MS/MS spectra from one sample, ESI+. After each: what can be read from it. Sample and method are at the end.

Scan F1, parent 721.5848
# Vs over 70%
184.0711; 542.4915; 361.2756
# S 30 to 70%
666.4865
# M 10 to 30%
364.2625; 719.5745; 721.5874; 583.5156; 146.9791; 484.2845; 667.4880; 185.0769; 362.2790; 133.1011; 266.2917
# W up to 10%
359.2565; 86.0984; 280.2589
Best ion formula, uncertain: C39H82N2O7P+. tR 419 s.

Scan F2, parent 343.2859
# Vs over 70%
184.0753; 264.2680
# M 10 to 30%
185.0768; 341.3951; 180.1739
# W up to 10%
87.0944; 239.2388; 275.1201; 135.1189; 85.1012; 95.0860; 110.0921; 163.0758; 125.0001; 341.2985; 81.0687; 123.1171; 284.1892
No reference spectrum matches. Ranked ion formulas (unconfirmed): C21H35N4+ 0.09. Small ions: 123.1171 C9H15+, 95.0860 C7H11+, 85.1012 C6H13+. tR 501 s.

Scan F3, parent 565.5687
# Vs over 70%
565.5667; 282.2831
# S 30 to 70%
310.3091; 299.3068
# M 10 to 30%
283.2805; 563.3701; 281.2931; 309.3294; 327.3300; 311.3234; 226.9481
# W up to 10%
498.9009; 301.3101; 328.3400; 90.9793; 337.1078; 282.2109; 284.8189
Best ion formula, uncertain: C36H73N2O2+. tR 543 s.

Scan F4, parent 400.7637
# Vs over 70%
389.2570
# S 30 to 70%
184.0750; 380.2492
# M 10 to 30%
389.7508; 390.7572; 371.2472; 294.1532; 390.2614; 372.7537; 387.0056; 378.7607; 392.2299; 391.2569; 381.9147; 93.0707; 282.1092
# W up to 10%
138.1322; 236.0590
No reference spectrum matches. No formula scored well. Small ions: 93.0707 C7H9+. tR 490 s.

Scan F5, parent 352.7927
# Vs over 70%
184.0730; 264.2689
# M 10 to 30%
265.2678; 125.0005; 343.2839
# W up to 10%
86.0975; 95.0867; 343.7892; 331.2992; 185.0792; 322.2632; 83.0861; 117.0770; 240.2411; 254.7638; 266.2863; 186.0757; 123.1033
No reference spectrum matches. No formula scored well. Small ions: 95.0867 C7H11+, 86.0975 C5H12N+. tR 429 s.

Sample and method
MS platform: impact
Sample metadata: method: C18 reverse phase, ESI positive, Maxis Impact HD; run type: blank
Dataset: Malawi Legume Study
MassIVE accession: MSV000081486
